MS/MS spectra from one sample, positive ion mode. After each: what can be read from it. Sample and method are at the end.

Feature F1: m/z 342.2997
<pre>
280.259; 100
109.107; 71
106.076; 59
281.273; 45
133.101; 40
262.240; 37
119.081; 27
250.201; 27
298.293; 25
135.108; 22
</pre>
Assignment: Best ion formula, uncertain: C20H40NO3+. This spectrum alone may not be enough to confirm it. Some main peaks are unassigned, so the spectrum may be mixed. RT 99 s. Collision energy 20.

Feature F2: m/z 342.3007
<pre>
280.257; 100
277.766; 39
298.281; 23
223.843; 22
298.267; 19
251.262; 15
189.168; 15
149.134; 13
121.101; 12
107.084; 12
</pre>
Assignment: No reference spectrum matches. No confident formula. RT 100 s. Collision energy 20.

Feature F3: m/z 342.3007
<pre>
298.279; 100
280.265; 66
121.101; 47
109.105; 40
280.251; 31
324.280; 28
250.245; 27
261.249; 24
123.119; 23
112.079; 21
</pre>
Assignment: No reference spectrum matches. No confident formula. Fragments with one fitting formula: 121.101 C9H13+. RT 100 s. Collision energy 20.

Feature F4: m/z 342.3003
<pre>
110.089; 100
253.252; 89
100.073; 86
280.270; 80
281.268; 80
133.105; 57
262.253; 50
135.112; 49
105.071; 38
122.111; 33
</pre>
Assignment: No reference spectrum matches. No confident formula. Fragments with one fitting formula: 105.071 C8H9+. RT 101 s. Collision energy 20.

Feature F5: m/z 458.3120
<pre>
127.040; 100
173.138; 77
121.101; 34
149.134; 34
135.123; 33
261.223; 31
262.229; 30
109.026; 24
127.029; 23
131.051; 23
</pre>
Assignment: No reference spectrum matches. No confident formula. Fragments with one fitting formula: 149.134 C11H17+. RT 101 s. Collision energy 20.

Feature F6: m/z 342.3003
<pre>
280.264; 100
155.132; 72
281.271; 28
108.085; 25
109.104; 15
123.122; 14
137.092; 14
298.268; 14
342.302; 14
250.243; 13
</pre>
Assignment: Best ion formula, uncertain: C20H40NO3+. (p = 0.70). RT 101 s. Collision energy 20.
Assigned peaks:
  342.302 precursor
  280.264 C18H34NO+ (loss of C2H6O2)

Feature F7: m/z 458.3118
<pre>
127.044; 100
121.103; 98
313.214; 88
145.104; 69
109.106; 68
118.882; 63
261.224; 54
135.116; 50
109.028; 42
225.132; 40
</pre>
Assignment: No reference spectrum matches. No confident formula. RT 102 s. Collision energy 20.

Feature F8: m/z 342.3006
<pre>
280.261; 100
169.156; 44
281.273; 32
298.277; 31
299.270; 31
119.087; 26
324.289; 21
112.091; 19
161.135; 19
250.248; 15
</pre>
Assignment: Best ion formula, uncertain: C20H40NO3+. Some main peaks are unassigned, so the spectrum may be mixed. RT 102 s. Collision energy 20.

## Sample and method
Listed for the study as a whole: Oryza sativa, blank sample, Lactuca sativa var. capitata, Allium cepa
Acquired on: Waters Xevo G2 Q-Tof
Sample: tissue: fruit storage parenchyma(fruit flesh); organism: Cucurbita pepo var. melopepo
Project: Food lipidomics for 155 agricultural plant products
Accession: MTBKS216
